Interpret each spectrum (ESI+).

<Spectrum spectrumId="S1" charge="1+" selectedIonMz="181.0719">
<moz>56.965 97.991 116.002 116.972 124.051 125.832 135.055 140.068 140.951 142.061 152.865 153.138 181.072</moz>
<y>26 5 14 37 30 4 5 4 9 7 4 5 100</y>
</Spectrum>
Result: Tentative composition C7H9N4O2+. RT 70 s.

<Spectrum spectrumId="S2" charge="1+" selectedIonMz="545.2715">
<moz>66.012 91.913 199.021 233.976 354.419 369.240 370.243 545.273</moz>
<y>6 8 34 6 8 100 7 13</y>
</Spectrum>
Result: Ion C28H42NaO9+, likely [M+Na]+ of C28H42O9; structure open. (p = 0.77). RT 407 s.
Peaks: 545.273 C28H42NaO9+ precursor | 369.240 C22H34NaO3+ | 199.021 C6H8NaO6+

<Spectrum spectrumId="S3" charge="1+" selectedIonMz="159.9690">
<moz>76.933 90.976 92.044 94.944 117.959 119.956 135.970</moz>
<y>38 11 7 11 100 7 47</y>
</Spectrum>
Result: Reads as inorganic or metal-containing ion. (p = 0.80). RT 542 s.

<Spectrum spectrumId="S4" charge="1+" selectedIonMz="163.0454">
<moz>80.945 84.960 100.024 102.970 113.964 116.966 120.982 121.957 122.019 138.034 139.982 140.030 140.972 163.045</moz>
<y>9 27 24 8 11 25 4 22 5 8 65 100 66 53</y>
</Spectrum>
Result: Reads as inorganic or metal-containing ion. A better scan would help confirm this. (p = 0.78). RT 734 s.

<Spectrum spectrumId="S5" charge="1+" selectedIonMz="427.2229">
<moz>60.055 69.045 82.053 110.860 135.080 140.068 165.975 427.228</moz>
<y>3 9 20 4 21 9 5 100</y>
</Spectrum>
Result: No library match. Formula: undetermined. Low-mass fragments fit 135.080 C9H11O+, 69.045 C3H5N2+. RT 220 s.

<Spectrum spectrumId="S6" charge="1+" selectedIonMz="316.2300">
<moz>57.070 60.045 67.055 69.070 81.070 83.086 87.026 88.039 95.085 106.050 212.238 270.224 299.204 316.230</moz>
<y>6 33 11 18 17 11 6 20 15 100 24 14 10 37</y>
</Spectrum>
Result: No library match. Formula: undetermined. Mass differences fit NH3 to 299.204, CH2O2 to 270.224. Low-mass fragments fit 106.050 C3H8NO3+, 95.085 C7H11+, 88.039 C3H6NO2+, 83.086 C6H11+, 81.070 C6H9+, 69.070 C5H9+, 67.055 C5H7+, 60.045 C2H6NO+, 57.070 C4H9+. RT 374 s.

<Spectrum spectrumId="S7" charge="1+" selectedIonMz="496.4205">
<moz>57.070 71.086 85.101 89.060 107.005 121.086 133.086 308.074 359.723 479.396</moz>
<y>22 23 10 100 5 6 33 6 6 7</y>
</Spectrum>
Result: [M+NH4]+ of C26H54O7; a weak lead is 3,6,9,12,15,18-Hexaoxadotriacontan-1-ol, CCCCCCCCCCCCCCOCCOCCOCCOCCOCCOCCO or something close to it. Class: Organooxygen compounds. (p = 0.57). RT 472 s.
Structure candidates for C26H54O7 [M+NH4]+, most likely first: 3,6,9,12,15,18-Hexaoxadotriacontan-1-ol, CCCCCCCCCCCCCCOCCOCCOCCOCCOCCOCCO 0.57 | not listed 0.43
Peaks: 121.086 C5H13O3+ | 85.101 C6H13+ | 71.086 C5H11+ | 57.070 C4H9+

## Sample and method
Species: Homo sapiens
Instrument: Q Exactive
Sampling clock time: 5:20
Extract: methanol-water (4:1)
Method: C18 positive mode Q Exactive
Time: Visit2
Material: blood plasma
Clinical group: sleep deprivation
Data set: ONR Primary - Human-Plasma
